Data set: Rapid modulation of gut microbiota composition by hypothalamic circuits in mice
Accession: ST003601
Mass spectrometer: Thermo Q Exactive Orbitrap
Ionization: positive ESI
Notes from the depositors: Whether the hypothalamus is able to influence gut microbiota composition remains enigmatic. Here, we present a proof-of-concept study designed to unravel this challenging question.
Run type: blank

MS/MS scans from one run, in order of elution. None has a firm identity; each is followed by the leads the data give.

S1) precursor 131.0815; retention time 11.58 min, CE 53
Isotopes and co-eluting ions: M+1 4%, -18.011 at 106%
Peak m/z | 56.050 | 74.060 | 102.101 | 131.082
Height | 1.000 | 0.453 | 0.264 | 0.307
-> Neutral losses: C2H5NO2 to 56.050. Main product ions: 74.060 C3H8NO+, 56.050 C3H6N+. Ion C5H11N2O2+, likely [M+H]+ of C5H10N2O2; structure open. Estimated probability 0.82.

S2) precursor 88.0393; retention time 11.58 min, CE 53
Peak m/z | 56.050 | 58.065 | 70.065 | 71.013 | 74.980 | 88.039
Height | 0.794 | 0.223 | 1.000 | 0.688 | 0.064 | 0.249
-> Neutral losses: NH3 to 71.013. Ion formula C3H6NO2+; adduct and structure open. The spectrum may be mixed.

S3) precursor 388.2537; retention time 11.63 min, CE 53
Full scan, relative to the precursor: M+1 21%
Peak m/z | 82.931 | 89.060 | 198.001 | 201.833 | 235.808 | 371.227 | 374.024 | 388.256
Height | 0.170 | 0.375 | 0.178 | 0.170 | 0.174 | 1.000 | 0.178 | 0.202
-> Neutral losses: NH3 to 371.227.
